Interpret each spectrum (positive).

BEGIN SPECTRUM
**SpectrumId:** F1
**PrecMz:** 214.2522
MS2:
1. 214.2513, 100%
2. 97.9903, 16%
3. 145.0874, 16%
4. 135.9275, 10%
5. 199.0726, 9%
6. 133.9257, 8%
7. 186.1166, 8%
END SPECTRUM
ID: Tentative composition C14H32N+. Retention 20.6 min. Energy setting: 15.

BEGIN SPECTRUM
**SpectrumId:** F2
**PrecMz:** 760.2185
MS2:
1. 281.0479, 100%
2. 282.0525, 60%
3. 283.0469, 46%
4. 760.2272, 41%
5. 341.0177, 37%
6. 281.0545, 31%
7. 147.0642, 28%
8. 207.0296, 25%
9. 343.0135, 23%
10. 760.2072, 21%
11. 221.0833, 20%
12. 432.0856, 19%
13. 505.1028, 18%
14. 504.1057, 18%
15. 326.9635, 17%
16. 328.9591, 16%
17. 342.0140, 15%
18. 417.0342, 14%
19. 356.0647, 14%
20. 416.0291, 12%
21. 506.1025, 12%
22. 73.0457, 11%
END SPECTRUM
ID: Reads as siloxane background ion. Retention 20.6 min. Energy setting: 15.

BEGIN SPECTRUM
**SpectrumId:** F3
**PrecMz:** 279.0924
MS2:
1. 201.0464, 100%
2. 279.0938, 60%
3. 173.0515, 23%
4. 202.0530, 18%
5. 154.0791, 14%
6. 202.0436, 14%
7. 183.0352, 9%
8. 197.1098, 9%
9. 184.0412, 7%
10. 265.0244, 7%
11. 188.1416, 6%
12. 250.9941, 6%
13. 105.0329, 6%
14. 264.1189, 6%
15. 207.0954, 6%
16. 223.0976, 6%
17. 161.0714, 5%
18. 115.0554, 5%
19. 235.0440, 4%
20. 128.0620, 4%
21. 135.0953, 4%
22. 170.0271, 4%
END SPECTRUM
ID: Tentatively Triphenylphosphine oxide, O=P(c1ccccc1)(c1ccccc1)c1ccccc1 (C18H15OP, [M+H]+). Class: Benzene and substituted derivatives. Retention 20.6 min. Energy setting: 15.
Peaks: m/z 201.0464 C12H10OP+ (loss of C6H6); m/z 279.0938 C18H16OP+ precursor
Structure candidates for C18H15OP [M+H]+, most likely first: Triphenylphosphine oxide, O=P(c1ccccc1)(c1ccccc1)c1ccccc1 (62%); other (38%)

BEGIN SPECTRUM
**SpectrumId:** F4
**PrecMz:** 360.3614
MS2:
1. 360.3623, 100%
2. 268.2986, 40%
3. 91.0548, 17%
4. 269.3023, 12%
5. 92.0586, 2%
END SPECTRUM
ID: Likely Cetalkonium, CCCCCCCCCCCCCCCC[N+](C)(C)Cc1ccccc1 or a close isomer (C25H46N, [M]+). Class: Benzene and substituted derivatives. Retention 20.6 min. Energy setting: 15.
Peaks: m/z 91.0548 C7H7+; m/z 268.2986 C18H38N+ (loss of C7H8); m/z 360.3623 C25H46N+ precursor
Structure candidates for C25H46N [M]+, most likely first: Cetalkonium, CCCCCCCCCCCCCCCC[N+](C)(C)Cc1ccccc1 (80%); other (20%)

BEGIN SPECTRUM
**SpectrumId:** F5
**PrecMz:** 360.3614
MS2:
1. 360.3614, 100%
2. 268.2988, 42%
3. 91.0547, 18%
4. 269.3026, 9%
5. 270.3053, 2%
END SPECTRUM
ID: Likely Cetalkonium, CCCCCCCCCCCCCCCC[N+](C)(C)Cc1ccccc1 or a close isomer (C25H46N, [M]+). Class: Benzene and substituted derivatives. Retention 20.6 min. Energy setting: 15.
Peaks: m/z 91.0547 C7H7+; m/z 268.2988 C18H38N+ (loss of C7H8); m/z 360.3614 C25H46N+ precursor
Structure candidates for C25H46N [M]+, most likely first: Cetalkonium, CCCCCCCCCCCCCCCC[N+](C)(C)Cc1ccccc1 (80%); other (20%)

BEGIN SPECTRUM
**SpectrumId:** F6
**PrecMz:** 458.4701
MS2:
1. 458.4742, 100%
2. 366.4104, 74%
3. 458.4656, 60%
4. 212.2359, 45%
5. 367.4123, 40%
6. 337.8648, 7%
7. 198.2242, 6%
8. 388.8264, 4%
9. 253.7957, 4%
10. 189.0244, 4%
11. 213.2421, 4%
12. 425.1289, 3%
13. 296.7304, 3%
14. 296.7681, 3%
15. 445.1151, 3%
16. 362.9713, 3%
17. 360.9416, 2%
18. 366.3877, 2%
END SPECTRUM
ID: Likely benzyl-didodecyl-methylazanium, CCCCCCCCCCCC[N+](C)(CCCCCCCCCCCC)Cc1ccccc1 or a close isomer (C32H60N, [M]+). Class: Benzene and substituted derivatives. Retention 20.7 min. Energy setting: 15.
Peaks: m/z 212.2359 C14H30N+; m/z 366.4104 C25H52N+ (loss of C7H8); m/z 458.4656 C32H60N+ precursor; m/z 458.4742 C32H60N+ precursor
Structure candidates for C32H60N [M]+, most likely first: benzyl-didodecyl-methylazanium, CCCCCCCCCCCC[N+](C)(CCCCCCCCCCCC)Cc1ccccc1 (73%); other (27%)

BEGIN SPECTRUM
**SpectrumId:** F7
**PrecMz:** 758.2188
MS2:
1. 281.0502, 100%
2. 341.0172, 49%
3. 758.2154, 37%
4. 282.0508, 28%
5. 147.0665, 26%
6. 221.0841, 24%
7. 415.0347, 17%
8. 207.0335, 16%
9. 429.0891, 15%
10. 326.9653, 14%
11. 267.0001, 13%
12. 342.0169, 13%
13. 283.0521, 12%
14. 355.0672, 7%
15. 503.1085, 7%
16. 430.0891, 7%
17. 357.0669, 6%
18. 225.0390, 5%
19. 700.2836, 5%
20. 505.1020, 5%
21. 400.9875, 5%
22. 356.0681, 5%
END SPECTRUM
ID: Reads as siloxane background ion. Retention 20.7 min. Energy setting: 15.

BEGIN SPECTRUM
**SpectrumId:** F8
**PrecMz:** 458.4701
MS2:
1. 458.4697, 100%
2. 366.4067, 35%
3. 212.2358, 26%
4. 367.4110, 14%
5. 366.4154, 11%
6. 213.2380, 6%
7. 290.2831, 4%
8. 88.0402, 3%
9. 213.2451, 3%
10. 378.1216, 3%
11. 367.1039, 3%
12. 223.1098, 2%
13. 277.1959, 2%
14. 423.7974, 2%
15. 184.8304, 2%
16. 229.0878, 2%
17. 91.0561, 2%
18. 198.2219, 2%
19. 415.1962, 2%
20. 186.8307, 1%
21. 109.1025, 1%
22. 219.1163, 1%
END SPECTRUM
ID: [M]+ of C32H60N; a weak lead is benzyl-didodecyl-methylazanium, CCCCCCCCCCCC[N+](C)(CCCCCCCCCCCC)Cc1ccccc1 or something close to it. Class: Benzene and substituted derivatives. Retention 20.7 min. Energy setting: 15.
Peaks: m/z 109.1025 C8H13+; m/z 198.2219 C13H28N+; m/z 212.2358 C14H30N+; m/z 290.2831 C20H36N+; m/z 366.4067 C25H52N+ (loss of C7H8); m/z 458.4697 C32H60N+ precursor
Structure candidates for C32H60N [M]+, most likely first: benzyl-didodecyl-methylazanium, CCCCCCCCCCCC[N+](C)(CCCCCCCCCCCC)Cc1ccccc1 (69%); other (31%)

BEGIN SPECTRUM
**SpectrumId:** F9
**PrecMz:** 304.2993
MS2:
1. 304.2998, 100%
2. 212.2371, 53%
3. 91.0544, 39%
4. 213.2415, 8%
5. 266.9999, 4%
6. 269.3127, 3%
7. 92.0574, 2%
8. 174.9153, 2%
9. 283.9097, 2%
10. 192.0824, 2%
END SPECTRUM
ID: Likely Benzododecinium, CCCCCCCCCCCC[N+](C)(C)Cc1ccccc1 or a close isomer (C21H38N, [M]+). Class: Benzene and substituted derivatives. This scan alone may not settle the call. Retention 20.8 min. Energy setting: 15.
Peaks: m/z 91.0544 C7H7+; m/z 212.2371 C14H30N+ (loss of C7H8); m/z 304.2998 C21H38N+ precursor
Structure candidates for C21H38N [M]+, most likely first: Benzododecinium, CCCCCCCCCCCC[N+](C)(C)Cc1ccccc1 (88%); other (12%)

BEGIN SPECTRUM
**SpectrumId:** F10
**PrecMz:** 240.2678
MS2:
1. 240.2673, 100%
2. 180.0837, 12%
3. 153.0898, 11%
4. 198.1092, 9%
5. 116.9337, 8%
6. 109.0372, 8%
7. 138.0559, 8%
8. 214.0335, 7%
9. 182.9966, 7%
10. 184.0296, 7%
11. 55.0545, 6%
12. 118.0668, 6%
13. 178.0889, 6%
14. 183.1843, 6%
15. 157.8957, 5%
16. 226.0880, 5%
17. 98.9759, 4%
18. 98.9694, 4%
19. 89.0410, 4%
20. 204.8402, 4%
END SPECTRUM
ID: Tentative composition C16H34N+. May be an in-source fragment. Retention 20.8 min. Energy setting: 15.

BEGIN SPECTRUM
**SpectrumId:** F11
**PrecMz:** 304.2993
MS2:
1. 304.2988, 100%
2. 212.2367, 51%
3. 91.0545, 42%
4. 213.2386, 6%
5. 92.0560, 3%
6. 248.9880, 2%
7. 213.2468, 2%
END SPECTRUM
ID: Likely Benzododecinium, CCCCCCCCCCCC[N+](C)(C)Cc1ccccc1 or a close isomer (C21H38N, [M]+). Class: Benzene and substituted derivatives. This scan alone may not settle the call. Retention 20.8 min. Energy setting: 15.
Peaks: m/z 91.0545 C7H7+; m/z 212.2367 C14H30N+ (loss of C7H8); m/z 304.2988 C21H38N+ precursor
Structure candidates for C21H38N [M]+, most likely first: Benzododecinium, CCCCCCCCCCCC[N+](C)(C)Cc1ccccc1 (88%); other (12%)

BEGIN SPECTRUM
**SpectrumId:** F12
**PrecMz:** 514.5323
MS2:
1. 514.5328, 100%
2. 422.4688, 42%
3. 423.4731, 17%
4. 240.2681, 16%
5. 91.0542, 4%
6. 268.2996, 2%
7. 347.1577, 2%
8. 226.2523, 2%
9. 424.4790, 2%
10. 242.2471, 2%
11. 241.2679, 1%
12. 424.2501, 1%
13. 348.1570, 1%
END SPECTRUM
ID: [M]+ of C36H68N; a weak lead is benzyl-methyl-di(tetradecyl)azanium, CCCCCCCCCCCCCC[N+](C)(CCCCCCCCCCCCCC)Cc1ccccc1 or something close to it. Retention 20.8 min. Energy setting: 15.
Peaks: m/z 91.0542 C7H7+; m/z 226.2523 C15H32N+; m/z 240.2681 C16H34N+; m/z 268.2996 C18H38N+; m/z 422.4688 C29H60N+ (loss of C7H8); m/z 514.5328 C36H68N+ precursor
Structure candidates for C36H68N [M]+, most likely first: benzyl-methyl-di(tetradecyl)azanium, CCCCCCCCCCCCCC[N+](C)(CCCCCCCCCCCCCC)Cc1ccccc1 (37%); CCCCCCCCCCCCCCC[N+](C)(CCCCCCCCCCCCC)Cc1ccccc1 (in silico) (5%); other (58%)

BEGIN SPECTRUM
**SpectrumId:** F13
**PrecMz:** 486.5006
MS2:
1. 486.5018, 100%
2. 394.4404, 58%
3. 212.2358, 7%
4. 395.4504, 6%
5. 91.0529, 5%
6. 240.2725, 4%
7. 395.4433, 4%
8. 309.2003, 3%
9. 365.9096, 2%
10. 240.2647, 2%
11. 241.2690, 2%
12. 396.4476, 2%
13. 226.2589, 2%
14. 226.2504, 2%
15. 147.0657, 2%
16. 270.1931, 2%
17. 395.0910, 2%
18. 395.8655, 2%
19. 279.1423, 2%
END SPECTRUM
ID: Ion C34H64N+, likely [M]+ of C34H64N; structure open. Retention 20.8 min. Energy setting: 15.
Peaks: m/z 91.0529 C7H7+; m/z 212.2358 C14H30N+; m/z 394.4404 C27H56N+ (loss of C7H8); m/z 486.5018 C34H64N+ precursor
Structure candidates for C34H64N [M]+, most likely first: benzyl-dimethyl-pentacosylazanium, CCCCCCCCCCCCCCCCCCCCCCCCC[N+](C)(C)Cc1ccccc1 (14%); benzyl-methyl-di(tridecyl)azanium, CCCCCCCCCCCCC[N+](C)(CCCCCCCCCCCCC)Cc1ccccc1 (10%); benzyl-tri(nonyl)azanium, CCCCCCCCC[N+](CCCCCCCCC)(CCCCCCCCC)Cc1ccccc1 (6%); benzyl-diethyl-tricosylazanium, CCCCCCCCCCCCCCCCCCCCCCC[N+](CC)(CC)Cc1ccccc1 (4%); other (66%)

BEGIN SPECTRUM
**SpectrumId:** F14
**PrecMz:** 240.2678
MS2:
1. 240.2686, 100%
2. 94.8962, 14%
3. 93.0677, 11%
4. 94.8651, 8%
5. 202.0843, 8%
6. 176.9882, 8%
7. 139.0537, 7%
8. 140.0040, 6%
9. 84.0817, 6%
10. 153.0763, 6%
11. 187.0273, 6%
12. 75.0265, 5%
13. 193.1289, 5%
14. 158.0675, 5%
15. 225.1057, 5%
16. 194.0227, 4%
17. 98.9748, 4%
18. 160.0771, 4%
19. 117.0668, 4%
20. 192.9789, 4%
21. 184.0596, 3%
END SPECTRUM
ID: Tentative composition C16H34N+. May be an in-source fragment. Retention 20.8 min. Energy setting: 15.

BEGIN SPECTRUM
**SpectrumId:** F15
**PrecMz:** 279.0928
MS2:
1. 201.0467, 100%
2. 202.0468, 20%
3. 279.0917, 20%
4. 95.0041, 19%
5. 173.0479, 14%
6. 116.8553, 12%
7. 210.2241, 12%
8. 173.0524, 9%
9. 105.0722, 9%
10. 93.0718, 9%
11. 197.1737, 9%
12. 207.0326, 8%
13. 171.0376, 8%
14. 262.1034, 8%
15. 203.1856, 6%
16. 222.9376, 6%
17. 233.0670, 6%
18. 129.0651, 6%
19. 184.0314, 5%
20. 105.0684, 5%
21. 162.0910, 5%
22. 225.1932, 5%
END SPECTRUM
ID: Tentatively Triphenylphosphine oxide, O=P(c1ccccc1)(c1ccccc1)c1ccccc1 (C18H15OP, [M+H]+). Class: Benzene and substituted derivatives. Retention 20.8 min. Energy setting: 15.
Peaks: m/z 201.0467 C12H10OP+ (loss of C6H6); m/z 279.0917 C18H16OP+ precursor
Structure candidates for C18H15OP [M+H]+, most likely first: Triphenylphosphine oxide, O=P(c1ccccc1)(c1ccccc1)c1ccccc1 (62%); other (38%)

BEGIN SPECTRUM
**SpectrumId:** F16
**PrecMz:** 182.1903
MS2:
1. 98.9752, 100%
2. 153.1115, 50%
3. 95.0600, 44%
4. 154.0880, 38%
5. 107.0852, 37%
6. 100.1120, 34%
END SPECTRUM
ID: Tentative composition C12H24N+. Some main peaks are unassigned, so the spectrum may be mixed. Retention 20.8 min. Energy setting: 15.

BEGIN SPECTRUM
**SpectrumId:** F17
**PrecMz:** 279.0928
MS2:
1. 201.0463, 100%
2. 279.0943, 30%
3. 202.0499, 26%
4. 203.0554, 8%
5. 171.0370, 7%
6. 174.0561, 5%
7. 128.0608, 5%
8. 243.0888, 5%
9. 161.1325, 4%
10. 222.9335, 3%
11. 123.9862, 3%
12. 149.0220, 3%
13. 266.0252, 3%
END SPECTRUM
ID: Tentatively Triphenylphosphine oxide, O=P(c1ccccc1)(c1ccccc1)c1ccccc1 (C18H15OP, [M+H]+). Class: Benzene and substituted derivatives. This scan alone may not settle the call. Retention 20.8 min. Energy setting: 15.
Peaks: m/z 201.0463 C12H10OP+ (loss of C6H6); m/z 279.0943 C18H16OP+ precursor
Structure candidates for C18H15OP [M+H]+, most likely first: Triphenylphosphine oxide, O=P(c1ccccc1)(c1ccccc1)c1ccccc1 (58%); other (42%)

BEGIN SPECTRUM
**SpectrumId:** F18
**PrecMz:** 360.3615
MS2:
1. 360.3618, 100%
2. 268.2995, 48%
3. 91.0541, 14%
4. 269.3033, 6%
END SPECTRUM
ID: Likely Cetalkonium, CCCCCCCCCCCCCCCC[N+](C)(C)Cc1ccccc1 or a close isomer (C25H46N, [M]+). Class: Benzene and substituted derivatives. Retention 20.8 min. Energy setting: 15.
Peaks: m/z 91.0541 C7H7+; m/z 268.2995 C18H38N+ (loss of C7H8); m/z 360.3618 C25H46N+ precursor
Structure candidates for C25H46N [M]+, most likely first: Cetalkonium, CCCCCCCCCCCCCCCC[N+](C)(C)Cc1ccccc1 (80%); other (20%)

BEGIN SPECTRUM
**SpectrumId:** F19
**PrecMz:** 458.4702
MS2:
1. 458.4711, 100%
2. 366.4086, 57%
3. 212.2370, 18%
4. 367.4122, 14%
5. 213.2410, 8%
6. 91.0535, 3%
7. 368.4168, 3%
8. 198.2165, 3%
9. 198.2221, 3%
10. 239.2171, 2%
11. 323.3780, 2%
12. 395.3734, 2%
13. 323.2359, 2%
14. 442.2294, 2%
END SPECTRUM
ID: Ion C32H60N+, likely [M]+ of C32H60N; structure open. This scan alone may not settle the call. Retention 20.8 min. Energy setting: 15.
Peaks: m/z 91.0535 C7H7+; m/z 198.2221 C13H28N+; m/z 212.2370 C14H30N+; m/z 366.4086 C25H52N+ (loss of C7H8); m/z 458.4711 C32H60N+ precursor
Structure candidates for C32H60N [M]+, most likely first: benzyl-didodecyl-methylazanium, CCCCCCCCCCCC[N+](C)(CCCCCCCCCCCC)Cc1ccccc1 (28%); benzyl-dimethyl-tricosylazanium, CCCCCCCCCCCCCCCCCCCCCCC[N+](C)(C)Cc1ccccc1 (13%); other (59%)

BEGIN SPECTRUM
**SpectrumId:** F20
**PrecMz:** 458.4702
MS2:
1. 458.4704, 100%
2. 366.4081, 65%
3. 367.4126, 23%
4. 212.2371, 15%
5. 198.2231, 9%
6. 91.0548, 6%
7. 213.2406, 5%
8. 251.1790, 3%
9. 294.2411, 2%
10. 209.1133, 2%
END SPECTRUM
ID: Ion C32H60N+, likely [M]+ of C32H60N; structure open. Class: Benzene and substituted derivatives. Retention 20.8 min. Energy setting: 15.
Peaks: m/z 91.0548 C7H7+; m/z 198.2231 C13H28N+; m/z 212.2371 C14H30N+; m/z 366.4081 C25H52N+ (loss of C7H8); m/z 458.4704 C32H60N+ precursor
Structure candidates for C32H60N [M]+, most likely first: benzyl-didodecyl-methylazanium, CCCCCCCCCCCC[N+](C)(CCCCCCCCCCCC)Cc1ccccc1 (38%); benzyl-dimethyl-tricosylazanium, CCCCCCCCCCCCCCCCCCCCCCC[N+](C)(C)Cc1ccccc1 (18%); benzyl-propyl-di(undecyl)azanium, CCCCCCCCCCC[N+](CCC)(CCCCCCCCCCC)Cc1ccccc1 (3%); other (41%)

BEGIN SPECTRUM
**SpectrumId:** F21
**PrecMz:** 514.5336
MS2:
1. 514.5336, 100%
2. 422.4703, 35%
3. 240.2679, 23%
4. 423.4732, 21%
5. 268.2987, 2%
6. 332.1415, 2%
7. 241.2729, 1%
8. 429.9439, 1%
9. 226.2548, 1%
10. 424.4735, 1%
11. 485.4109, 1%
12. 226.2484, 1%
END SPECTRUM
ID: [M]+ of C36H68N; a weak lead is benzyl-methyl-di(tetradecyl)azanium, CCCCCCCCCCCCCC[N+](C)(CCCCCCCCCCCCCC)Cc1ccccc1 or something close to it. Class: Benzene and substituted derivatives. Retention 20.9 min. Energy setting: 15.
Peaks: m/z 240.2679 C16H34N+; m/z 268.2987 C18H38N+; m/z 422.4703 C29H60N+ (loss of C7H8); m/z 514.5336 C36H68N+ precursor
Structure candidates for C36H68N [M]+, most likely first: benzyl-methyl-di(tetradecyl)azanium, CCCCCCCCCCCCCC[N+](C)(CCCCCCCCCCCCCC)Cc1ccccc1 (37%); CCCCCCCCCCCCCCC[N+](C)(CCCCCCCCCCCCC)Cc1ccccc1 (in silico) (5%); other (58%)

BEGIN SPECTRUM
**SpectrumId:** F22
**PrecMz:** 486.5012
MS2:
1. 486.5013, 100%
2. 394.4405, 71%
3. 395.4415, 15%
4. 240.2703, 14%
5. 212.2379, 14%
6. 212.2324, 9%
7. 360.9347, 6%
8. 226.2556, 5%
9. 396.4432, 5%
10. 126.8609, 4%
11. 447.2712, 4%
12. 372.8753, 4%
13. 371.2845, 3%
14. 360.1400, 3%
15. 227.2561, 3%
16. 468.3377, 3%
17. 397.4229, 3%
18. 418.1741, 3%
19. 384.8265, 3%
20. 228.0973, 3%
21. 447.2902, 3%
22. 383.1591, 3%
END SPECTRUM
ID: Ion C34H64N+, likely [M]+ of C34H64N; structure open. This scan alone may not settle the call. Retention 20.9 min. Energy setting: 15.
Peaks: m/z 212.2379 C14H30N+; m/z 240.2703 C16H34N+; m/z 394.4405 C27H56N+ (loss of C7H8); m/z 486.5013 C34H64N+ precursor
Structure candidates for C34H64N [M]+, most likely first: benzyl-methyl-di(tridecyl)azanium, CCCCCCCCCCCCC[N+](C)(CCCCCCCCCCCCC)Cc1ccccc1 (16%); CCCCCCCCCCCCCC[N+](C)(CCCCCCCCCCCC)Cc1ccccc1 (in silico) (12%); other (72%)

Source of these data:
Acquired on: Waters SYNAPT G2-S
